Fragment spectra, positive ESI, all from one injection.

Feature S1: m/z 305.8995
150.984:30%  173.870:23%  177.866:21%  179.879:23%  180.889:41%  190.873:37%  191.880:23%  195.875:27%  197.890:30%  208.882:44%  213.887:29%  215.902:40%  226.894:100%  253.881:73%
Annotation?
Likely inorganic or metal-containing ion. (p = 0.80). Eluted at 12.4 min.

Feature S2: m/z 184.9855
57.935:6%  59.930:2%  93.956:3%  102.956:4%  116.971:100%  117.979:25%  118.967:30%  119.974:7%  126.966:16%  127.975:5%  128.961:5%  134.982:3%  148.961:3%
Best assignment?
Likely inorganic or metal-containing ion. (p = 0.80). Eluted at 12.2 min.

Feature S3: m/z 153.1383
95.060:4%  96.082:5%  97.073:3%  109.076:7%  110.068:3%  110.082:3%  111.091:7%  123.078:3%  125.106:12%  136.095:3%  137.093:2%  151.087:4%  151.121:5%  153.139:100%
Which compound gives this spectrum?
Neutral losses: C2H4 to 125.106, C3H6 to 111.091. Composition C9H17N2+; not identified further. This scan alone may not settle the call. (p = 0.97). Eluted at 12.2 min.

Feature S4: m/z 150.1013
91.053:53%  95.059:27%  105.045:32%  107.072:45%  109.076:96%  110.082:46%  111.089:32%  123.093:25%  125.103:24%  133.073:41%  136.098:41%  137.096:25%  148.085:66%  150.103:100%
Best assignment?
Neutral losses: C2H7N to 105.045. Tentative composition C8H12N3+. (p = 0.88). Eluted at 12.2 min.

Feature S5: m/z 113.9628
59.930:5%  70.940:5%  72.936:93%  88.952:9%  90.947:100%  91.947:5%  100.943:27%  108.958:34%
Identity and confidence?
Likely inorganic or metal-containing ion. (p = 0.80). Eluted at 12.4 min.

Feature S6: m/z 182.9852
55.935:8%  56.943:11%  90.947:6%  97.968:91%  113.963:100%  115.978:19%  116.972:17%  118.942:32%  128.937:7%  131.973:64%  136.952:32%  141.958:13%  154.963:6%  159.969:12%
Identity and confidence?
Likely inorganic or metal-containing ion. (p = 0.80). Eluted at 12.4 min.

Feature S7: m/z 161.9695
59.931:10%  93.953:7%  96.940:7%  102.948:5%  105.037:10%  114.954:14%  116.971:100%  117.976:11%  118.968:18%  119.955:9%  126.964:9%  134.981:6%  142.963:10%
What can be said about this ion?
Likely inorganic or metal-containing ion. This scan alone may not settle the call. (p = 0.72). Eluted at 12.2 min.

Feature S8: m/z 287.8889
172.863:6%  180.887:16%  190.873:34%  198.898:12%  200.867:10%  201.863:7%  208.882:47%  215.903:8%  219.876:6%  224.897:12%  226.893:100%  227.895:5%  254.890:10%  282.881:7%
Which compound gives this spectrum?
Likely inorganic or metal-containing ion. (p = 0.80). Eluted at 12.4 min.

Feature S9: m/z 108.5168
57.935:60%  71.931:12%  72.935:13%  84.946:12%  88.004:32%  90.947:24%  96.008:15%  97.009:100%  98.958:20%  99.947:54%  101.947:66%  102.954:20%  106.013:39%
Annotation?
Likely inorganic or metal-containing ion. This scan alone may not settle the call. (p = 0.74). Eluted at 12.2 min.

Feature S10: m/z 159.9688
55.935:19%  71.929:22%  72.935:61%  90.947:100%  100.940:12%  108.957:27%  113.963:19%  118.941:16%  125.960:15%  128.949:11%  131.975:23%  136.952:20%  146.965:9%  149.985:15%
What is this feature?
Likely inorganic or metal-containing ion. (p = 0.80). Eluted at 12.4 min.

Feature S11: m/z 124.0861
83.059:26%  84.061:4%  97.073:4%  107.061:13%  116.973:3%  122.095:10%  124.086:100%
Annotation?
Composition C6H10N3+; not identified further. This scan alone may not settle the call. (p = 0.98). Eluted at 12.2 min.

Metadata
Source: Homo sapiens
Instrument: maXis
Preparation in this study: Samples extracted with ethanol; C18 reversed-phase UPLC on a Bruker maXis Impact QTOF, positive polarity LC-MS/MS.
Method: C18 RP-UPLC maXis Impact positive mode
Material: skin swab
Clinical group: healthy late preterm infant
Keywords: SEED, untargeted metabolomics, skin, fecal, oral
